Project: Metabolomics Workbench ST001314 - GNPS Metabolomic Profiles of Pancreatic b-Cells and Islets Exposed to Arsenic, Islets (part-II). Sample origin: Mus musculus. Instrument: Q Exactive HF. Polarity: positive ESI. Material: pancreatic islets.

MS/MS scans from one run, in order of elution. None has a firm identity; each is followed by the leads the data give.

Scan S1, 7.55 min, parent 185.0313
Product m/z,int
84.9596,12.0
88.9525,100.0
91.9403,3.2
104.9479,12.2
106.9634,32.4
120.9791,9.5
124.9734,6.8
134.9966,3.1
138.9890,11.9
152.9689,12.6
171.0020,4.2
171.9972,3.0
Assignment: Likely inorganic or metal-containing ion.

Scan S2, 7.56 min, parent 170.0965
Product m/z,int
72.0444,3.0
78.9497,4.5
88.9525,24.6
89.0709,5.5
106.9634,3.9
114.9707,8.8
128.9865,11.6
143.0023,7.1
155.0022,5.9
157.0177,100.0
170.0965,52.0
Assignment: Tentative composition C12H12N+. Much of the strong signal is not assigned to this ion.

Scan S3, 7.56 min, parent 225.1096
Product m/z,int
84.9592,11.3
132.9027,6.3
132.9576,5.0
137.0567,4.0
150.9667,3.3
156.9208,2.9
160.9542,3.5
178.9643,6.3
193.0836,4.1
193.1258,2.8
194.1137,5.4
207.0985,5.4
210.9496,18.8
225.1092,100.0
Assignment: Ion formula C10H18NaO4+; adduct and structure open. A better scan would help confirm this.

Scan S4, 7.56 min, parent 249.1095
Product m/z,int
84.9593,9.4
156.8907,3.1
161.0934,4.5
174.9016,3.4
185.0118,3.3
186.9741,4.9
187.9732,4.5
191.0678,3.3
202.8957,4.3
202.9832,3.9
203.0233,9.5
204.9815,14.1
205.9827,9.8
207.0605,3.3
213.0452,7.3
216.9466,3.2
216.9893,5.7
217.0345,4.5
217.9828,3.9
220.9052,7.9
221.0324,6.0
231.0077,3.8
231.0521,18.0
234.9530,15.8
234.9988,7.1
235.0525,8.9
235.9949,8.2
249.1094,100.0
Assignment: Tentative composition C12H18NaO4+. This ion alone may not settle the call.

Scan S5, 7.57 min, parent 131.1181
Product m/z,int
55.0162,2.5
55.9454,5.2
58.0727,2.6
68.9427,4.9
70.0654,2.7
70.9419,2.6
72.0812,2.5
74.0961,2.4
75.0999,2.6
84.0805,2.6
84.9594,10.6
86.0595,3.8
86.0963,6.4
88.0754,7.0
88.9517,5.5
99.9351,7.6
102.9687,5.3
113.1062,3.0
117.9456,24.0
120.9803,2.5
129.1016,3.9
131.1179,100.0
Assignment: Tentative composition C6H15N2O+.

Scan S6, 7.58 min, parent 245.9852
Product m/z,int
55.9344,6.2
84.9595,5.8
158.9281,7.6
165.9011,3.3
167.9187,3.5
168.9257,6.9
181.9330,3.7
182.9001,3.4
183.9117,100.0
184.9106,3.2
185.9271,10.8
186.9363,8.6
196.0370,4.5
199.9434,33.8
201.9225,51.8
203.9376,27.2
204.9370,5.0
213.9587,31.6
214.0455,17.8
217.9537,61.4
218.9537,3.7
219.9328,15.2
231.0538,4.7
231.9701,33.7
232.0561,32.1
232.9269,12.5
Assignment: Likely inorganic or metal-containing ion.

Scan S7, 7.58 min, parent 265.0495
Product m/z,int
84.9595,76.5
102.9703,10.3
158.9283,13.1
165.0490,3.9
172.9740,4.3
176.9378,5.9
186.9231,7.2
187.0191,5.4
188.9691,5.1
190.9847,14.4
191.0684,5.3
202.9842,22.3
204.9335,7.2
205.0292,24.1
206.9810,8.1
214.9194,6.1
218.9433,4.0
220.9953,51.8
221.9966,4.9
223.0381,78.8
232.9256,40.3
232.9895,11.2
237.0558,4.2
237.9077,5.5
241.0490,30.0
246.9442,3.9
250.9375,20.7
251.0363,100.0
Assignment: Precursor loses C2H2O to 223.0381, C2H4O2 to 205.0292.

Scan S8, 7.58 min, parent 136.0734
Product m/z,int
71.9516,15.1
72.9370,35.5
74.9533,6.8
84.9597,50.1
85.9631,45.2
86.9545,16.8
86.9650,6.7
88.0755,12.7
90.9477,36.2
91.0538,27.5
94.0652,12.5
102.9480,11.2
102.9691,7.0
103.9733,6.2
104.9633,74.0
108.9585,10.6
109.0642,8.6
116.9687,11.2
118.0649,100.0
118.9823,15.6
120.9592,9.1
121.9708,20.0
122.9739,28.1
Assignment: Likely inorganic or metal-containing ion.

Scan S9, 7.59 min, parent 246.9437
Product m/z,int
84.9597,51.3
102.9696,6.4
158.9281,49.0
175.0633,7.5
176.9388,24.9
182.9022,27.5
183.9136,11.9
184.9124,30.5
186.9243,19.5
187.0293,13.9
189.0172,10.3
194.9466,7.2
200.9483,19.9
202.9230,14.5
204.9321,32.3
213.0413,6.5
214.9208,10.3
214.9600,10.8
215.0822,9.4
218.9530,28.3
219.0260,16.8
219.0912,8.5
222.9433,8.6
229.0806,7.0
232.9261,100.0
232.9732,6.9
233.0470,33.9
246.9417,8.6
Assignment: Likely inorganic or metal-containing ion.

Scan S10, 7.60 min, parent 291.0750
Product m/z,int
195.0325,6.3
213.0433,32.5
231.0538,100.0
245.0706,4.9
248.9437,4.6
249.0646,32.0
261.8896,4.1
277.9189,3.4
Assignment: Likely metal adduct ion.

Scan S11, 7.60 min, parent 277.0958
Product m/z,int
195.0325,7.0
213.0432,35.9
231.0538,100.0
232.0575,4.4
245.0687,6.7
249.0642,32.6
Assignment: Likely metal adduct ion.

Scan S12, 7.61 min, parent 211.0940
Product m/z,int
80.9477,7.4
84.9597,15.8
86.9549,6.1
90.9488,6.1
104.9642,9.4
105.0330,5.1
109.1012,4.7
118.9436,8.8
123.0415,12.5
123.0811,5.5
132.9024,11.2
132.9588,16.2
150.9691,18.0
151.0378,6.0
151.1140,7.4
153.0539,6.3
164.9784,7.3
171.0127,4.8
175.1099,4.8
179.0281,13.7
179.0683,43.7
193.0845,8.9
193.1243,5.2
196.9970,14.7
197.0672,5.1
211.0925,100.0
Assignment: Tentative composition C9H16NaO4+.

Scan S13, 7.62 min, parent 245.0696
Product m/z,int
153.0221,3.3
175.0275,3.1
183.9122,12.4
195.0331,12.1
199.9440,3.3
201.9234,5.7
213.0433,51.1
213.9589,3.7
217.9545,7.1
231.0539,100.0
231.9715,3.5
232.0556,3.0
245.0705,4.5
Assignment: Precursor loses CH4O to 213.0433. Formula candidates: C7H19O5P2+ (43% of fragment height).

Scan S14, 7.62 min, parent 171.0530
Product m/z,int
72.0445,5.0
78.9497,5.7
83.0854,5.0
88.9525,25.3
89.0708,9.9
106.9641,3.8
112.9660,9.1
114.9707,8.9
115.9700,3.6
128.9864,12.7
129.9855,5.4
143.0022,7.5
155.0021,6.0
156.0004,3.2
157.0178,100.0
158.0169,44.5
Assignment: No annotation.

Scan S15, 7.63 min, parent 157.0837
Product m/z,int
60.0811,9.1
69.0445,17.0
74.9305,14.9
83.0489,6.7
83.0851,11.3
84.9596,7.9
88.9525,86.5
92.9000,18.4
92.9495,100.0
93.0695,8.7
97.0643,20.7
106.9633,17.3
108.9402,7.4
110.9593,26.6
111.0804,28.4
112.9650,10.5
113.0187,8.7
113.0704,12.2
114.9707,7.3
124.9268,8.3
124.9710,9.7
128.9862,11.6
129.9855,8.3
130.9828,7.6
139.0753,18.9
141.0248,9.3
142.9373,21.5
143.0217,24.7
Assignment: Unassigned.

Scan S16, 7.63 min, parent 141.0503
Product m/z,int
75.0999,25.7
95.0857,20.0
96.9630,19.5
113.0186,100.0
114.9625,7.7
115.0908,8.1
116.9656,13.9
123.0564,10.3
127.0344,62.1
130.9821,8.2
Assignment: Precursor loses C2H4 to 113.0186.

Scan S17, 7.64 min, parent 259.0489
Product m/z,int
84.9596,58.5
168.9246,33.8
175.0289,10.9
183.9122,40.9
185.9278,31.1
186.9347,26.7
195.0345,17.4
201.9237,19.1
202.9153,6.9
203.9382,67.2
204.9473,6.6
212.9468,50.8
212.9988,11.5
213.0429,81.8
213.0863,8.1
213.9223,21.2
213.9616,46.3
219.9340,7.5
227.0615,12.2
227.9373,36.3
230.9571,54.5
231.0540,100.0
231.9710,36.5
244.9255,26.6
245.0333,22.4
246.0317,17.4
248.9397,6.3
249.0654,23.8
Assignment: Likely inorganic or metal-containing ion.

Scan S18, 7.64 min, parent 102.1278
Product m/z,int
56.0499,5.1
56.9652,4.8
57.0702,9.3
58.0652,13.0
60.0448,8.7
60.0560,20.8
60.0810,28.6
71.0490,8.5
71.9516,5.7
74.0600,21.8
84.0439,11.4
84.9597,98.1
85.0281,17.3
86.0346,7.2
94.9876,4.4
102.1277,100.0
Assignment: Likely formula C6H15N ([M+H]+, ion C6H16N+).

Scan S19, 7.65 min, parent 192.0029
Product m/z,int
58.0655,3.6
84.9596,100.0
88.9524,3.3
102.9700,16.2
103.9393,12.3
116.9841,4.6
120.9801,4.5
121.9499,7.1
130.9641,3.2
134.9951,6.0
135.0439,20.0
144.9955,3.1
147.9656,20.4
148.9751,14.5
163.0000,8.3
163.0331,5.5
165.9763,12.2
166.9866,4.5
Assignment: Likely inorganic or metal-containing ion.
